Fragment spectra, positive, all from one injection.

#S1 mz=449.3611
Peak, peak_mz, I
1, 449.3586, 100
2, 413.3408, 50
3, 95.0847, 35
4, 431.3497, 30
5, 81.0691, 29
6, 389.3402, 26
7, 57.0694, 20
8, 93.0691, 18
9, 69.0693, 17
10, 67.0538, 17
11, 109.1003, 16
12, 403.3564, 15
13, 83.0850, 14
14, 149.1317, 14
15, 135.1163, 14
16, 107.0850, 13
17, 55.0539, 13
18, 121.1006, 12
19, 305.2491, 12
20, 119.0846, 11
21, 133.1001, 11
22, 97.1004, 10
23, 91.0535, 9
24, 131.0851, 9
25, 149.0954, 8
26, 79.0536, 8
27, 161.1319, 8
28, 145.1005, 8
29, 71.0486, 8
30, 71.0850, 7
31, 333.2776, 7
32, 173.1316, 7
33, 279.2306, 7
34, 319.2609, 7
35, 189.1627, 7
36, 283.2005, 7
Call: Ion formula C28H49O4+; adduct and structure open. Estimated probability 1.00. Observed at 14.0 min.
Annotated peaks: m/z 55.0539 C4H7+; m/z 57.0694 C4H9+; m/z 67.0538 C5H7+; m/z 69.0693 C5H9+; m/z 71.0486 C4H7O+; m/z 71.0850 C5H11+; m/z 79.0536 C6H7+; m/z 81.0691 C6H9+; m/z 83.0850 C6H11+; m/z 91.0535 C7H7+; m/z 93.0691 C7H9+; m/z 95.0847 C7H11+; m/z 97.1004 C7H13+; m/z 107.0850 C8H11+; m/z 109.1003 C8H13+; m/z 119.0846 C9H11+; m/z 121.1006 C9H13+; m/z 131.0851 C10H11+; m/z 133.1001 C10H13+; m/z 135.1163 C10H15+; m/z 145.1005 C11H13+; m/z 149.0954 C10H13O+; m/z 149.1317 C11H17+; m/z 161.1319 C12H17+; m/z 173.1316 C13H17+; m/z 189.1627 C14H21+; m/z 279.2306 C18H31O2+ (loss of C10H18O2); m/z 319.2609 C21H35O2+ (loss of C7H14O2); m/z 431.3497 C28H47O3+ (loss of H2O); m/z 449.3586 precursor

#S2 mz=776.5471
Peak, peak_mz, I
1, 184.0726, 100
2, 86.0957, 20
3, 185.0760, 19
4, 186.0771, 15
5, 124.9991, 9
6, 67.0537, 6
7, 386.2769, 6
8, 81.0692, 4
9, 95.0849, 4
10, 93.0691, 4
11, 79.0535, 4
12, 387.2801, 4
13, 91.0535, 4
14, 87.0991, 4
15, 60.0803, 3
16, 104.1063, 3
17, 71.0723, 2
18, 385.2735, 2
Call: Fragments with one fitting formula: 86.0957 C5H12N+, 67.0537 C5H7+. Observed at 14.6 min.

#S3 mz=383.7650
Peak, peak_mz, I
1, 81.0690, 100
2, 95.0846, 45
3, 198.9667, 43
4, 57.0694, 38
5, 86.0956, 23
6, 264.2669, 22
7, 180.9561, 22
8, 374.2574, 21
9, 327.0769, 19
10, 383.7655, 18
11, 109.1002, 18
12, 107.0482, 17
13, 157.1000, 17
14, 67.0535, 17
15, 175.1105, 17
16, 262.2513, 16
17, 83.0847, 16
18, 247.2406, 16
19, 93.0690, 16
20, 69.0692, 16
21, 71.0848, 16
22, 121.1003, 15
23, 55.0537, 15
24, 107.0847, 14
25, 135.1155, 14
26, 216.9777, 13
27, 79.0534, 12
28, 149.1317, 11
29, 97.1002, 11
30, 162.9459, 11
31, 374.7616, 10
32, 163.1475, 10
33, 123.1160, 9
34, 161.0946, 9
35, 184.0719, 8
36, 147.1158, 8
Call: Fragments with one fitting formula: 161.0946 C11H13O+, 157.1000 C12H13+, 149.1317 C11H17+, 147.1158 C11H15+, 135.1155 C10H15+, 123.1160 C9H15+, 121.1003 C9H13+, 109.1002 C8H13+, 107.0847 C8H11+, 107.0482 C7H7O+, 97.1002 C7H13+, 95.0846 C7H11+, 93.0690 C7H9+, 86.0956 C5H12N+, 83.0847 C6H11+, 81.0690 C6H9+, 79.0534 C6H7+, 71.0848 C5H11+, 69.0692 C5H9+, 67.0535 C5H7+, 57.0694 C4H9+, 55.0537 C4H7+. Observed at 16.5 min.

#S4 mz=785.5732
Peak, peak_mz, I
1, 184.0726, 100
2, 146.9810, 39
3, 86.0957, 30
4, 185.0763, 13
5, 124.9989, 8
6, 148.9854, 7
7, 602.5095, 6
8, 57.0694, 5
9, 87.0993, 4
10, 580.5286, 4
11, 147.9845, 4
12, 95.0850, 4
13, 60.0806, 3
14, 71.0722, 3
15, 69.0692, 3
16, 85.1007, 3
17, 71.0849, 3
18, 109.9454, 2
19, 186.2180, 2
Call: Fragments with one fitting formula: 86.0957 C5H12N+, 57.0694 C4H9+. Observed at 15.1 min.

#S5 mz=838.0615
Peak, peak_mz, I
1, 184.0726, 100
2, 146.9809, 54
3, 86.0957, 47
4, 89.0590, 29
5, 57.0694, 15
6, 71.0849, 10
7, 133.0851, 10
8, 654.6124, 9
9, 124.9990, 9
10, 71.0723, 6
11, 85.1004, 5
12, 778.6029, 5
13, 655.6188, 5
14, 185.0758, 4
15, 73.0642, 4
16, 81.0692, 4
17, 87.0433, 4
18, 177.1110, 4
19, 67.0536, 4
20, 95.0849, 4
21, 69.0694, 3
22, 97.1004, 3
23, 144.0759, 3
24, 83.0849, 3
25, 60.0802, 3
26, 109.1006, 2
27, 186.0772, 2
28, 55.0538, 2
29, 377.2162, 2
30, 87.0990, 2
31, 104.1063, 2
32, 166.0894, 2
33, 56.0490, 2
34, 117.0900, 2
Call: Fragments with one fitting formula: 133.0851 C6H13O3+, 89.0590 C4H9O2+, 86.0957 C5H12N+, 85.1004 C6H13+, 71.0849 C5H11+, 57.0694 C4H9+. Often a marker: 89.0590 (polyethylene glycol unit); isomers are possible. Observed at 14.9 min.

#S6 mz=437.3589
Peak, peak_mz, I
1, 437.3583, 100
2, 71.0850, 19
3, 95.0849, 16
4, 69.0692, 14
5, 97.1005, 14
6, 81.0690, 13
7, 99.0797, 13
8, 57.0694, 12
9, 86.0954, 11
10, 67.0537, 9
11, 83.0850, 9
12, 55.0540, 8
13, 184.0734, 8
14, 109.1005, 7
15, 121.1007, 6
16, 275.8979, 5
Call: Fragments with one fitting formula: 121.1007 C9H13+, 109.1005 C8H13+, 99.0797 C6H11O+, 97.1005 C7H13+, 95.0849 C7H11+, 86.0954 C5H12N+, 83.0850 C6H11+, 81.0690 C6H9+, 71.0850 C5H11+, 69.0692 C5H9+, 67.0537 C5H7+, 57.0694 C4H9+, 55.0540 C4H7+. Observed at 14.1 min.

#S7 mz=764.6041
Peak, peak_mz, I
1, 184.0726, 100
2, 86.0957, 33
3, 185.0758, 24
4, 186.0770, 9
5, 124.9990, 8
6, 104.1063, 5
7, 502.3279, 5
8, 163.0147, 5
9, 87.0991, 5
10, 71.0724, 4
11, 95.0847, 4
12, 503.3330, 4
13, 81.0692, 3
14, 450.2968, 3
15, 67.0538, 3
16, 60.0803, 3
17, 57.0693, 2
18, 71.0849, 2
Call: A weak lead: PC 34:0, C42H84NO8P, [M+H]+. The selected precursor is its M+2 isotope peak. Estimated probability 0.53. Observed at 17.3 min.

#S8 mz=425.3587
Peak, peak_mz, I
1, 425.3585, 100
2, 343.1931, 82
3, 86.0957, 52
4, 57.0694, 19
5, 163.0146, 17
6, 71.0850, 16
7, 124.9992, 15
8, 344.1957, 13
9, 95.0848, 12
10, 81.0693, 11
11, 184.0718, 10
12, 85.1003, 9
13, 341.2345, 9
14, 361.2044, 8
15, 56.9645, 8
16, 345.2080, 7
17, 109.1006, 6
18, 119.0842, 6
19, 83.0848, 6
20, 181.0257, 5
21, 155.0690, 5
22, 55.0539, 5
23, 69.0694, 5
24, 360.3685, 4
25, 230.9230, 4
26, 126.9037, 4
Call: Fragments with one fitting formula: 155.0690 C8H11O3+, 119.0842 C9H11+, 109.1006 C8H13+, 95.0848 C7H11+, 86.0957 C5H12N+, 85.1003 C6H13+, 83.0848 C6H11+, 81.0693 C6H9+, 71.0850 C5H11+, 69.0694 C5H9+, 57.0694 C4H9+, 55.0539 C4H7+. Observed at 15.6 min.

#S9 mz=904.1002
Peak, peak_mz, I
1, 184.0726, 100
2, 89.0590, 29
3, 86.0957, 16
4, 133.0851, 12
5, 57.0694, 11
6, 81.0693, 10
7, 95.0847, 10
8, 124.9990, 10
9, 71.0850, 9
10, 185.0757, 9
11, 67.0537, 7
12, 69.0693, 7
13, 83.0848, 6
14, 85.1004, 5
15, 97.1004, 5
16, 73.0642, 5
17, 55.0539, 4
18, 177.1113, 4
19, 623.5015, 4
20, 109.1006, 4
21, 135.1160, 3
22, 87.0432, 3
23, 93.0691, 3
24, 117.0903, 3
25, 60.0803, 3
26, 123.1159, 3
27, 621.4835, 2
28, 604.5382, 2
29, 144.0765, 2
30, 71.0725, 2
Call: Fragments with one fitting formula: 133.0851 C6H13O3+, 95.0847 C7H11+, 89.0590 C4H9O2+, 86.0957 C5H12N+, 85.1004 C6H13+, 83.0848 C6H11+, 81.0693 C6H9+, 71.0850 C5H11+, 69.0693 C5H9+, 67.0537 C5H7+, 57.0694 C4H9+. Often a marker: 89.0590 (polyethylene glycol unit); isomers are possible. Observed at 14.8 min.

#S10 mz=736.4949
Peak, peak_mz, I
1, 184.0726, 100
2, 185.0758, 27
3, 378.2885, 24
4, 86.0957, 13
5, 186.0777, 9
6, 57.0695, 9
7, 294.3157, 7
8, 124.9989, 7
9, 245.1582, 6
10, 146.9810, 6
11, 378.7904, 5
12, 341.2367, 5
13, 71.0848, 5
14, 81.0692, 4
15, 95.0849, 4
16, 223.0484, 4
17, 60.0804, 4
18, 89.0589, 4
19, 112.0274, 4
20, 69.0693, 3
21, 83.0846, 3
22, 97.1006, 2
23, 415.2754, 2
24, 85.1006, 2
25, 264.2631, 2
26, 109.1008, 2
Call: Fragments with one fitting formula: 86.0957 C5H12N+, 71.0848 C5H11+, 57.0695 C4H9+. Observed at 14.3 min.

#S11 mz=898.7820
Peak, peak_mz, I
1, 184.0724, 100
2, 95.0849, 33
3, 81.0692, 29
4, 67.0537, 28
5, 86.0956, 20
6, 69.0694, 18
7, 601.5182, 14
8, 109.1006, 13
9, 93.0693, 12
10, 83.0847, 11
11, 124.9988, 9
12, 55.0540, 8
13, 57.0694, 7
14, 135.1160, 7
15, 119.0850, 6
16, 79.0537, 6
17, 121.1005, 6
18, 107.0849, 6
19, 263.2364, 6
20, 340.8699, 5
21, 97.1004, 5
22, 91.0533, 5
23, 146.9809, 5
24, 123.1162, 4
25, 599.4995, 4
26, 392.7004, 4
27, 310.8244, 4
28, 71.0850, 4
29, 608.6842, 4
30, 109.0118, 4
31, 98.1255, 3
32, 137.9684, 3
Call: Fragments with one fitting formula: 135.1160 C10H15+, 121.1005 C9H13+, 119.0850 C9H11+, 109.1006 C8H13+, 107.0849 C8H11+, 95.0849 C7H11+, 93.0693 C7H9+, 86.0956 C5H12N+, 83.0847 C6H11+, 81.0692 C6H9+, 79.0537 C6H7+, 69.0694 C5H9+, 67.0537 C5H7+, 57.0694 C4H9+, 55.0540 C4H7+. Observed at 16.3 min.

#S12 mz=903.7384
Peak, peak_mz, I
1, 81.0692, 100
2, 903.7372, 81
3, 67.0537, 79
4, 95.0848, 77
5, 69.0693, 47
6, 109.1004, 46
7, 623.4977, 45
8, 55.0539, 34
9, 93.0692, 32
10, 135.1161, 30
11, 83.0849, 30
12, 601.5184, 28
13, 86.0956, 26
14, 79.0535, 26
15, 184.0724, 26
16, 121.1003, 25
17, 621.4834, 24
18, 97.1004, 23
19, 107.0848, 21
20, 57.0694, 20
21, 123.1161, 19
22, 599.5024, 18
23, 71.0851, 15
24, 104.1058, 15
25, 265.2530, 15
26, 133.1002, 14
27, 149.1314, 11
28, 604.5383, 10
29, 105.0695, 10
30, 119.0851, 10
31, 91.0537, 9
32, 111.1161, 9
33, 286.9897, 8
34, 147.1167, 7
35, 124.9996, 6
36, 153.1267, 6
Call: Fragments with one fitting formula: 153.1267 C10H17O+, 149.1314 C11H17+, 135.1161 C10H15+, 133.1002 C10H13+, 123.1161 C9H15+, 121.1003 C9H13+, 119.0851 C9H11+, 111.1161 C8H15+, 109.1004 C8H13+, 107.0848 C8H11+, 105.0695 C8H9+, 104.1058 C5H14NO+, 97.1004 C7H13+, 95.0848 C7H11+, 93.0692 C7H9+, 91.0537 C7H7+, 86.0956 C5H12N+, 83.0849 C6H11+, 81.0692 C6H9+, 79.0535 C6H7+, 71.0851 C5H11+, 69.0693 C5H9+, 67.0537 C5H7+, 57.0694 C4H9+, 55.0539 C4H7+. Observed at 17.4 min.

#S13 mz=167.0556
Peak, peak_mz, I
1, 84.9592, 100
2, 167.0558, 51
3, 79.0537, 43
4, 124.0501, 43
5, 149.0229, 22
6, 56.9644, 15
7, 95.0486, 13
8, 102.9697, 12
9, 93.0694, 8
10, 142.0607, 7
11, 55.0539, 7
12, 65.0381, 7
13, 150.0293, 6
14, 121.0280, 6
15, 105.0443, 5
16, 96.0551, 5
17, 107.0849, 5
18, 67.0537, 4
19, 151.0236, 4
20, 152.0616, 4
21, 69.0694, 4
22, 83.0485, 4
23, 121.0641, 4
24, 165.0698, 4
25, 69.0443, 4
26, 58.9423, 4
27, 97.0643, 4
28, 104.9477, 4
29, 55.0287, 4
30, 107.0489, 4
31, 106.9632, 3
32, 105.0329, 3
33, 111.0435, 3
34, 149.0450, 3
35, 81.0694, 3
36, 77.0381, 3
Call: Ion formula probably C6H7N4O2+. This spectrum alone may not be enough to confirm it. Observed at 19.7 min.

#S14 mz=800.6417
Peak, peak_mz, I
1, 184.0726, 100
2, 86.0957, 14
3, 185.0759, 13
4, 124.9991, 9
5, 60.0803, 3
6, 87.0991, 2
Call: A weak lead: PC O-38:3, C46H88NO7P, [M+H]+. The selected precursor is its M+2 isotope peak. Estimated probability 0.56. Observed at 14.8 min.

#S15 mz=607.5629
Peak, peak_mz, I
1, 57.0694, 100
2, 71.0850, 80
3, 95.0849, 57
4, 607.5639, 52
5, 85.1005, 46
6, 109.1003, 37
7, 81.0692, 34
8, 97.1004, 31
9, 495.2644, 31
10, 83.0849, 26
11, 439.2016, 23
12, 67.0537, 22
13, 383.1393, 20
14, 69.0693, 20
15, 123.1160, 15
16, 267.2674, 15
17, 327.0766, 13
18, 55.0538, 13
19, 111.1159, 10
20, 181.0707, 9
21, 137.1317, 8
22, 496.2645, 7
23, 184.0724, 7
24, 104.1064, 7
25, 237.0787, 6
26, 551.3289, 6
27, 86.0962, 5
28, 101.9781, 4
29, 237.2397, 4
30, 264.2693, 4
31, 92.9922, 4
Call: C39H75O4+; most likely C39H76O5 as [M+H-H2O]+. No structure assigned. Estimated probability 0.86. Observed at 16.4 min.
Annotated peaks: m/z 55.0538 C4H7+; m/z 57.0694 C4H9+; m/z 67.0537 C5H7+; m/z 69.0693 C5H9+; m/z 71.0850 C5H11+; m/z 81.0692 C6H9+; m/z 83.0849 C6H11+; m/z 85.1005 C6H13+; m/z 95.0849 C7H11+; m/z 97.1004 C7H13+; m/z 109.1003 C8H13+; m/z 111.1159 C8H15+; m/z 123.1160 C9H15+; m/z 137.1317 C10H17+; m/z 607.5639 precursor

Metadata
Organism: Homo sapiens
Acquired on: Orbitrap Fusion Lumos
Method: C18 HSS T3, positive mode
Material: plasma (NIST RM 8231 suite)
Extract: cold ethanol protein precipitation
Group: suite 1 material C
Title: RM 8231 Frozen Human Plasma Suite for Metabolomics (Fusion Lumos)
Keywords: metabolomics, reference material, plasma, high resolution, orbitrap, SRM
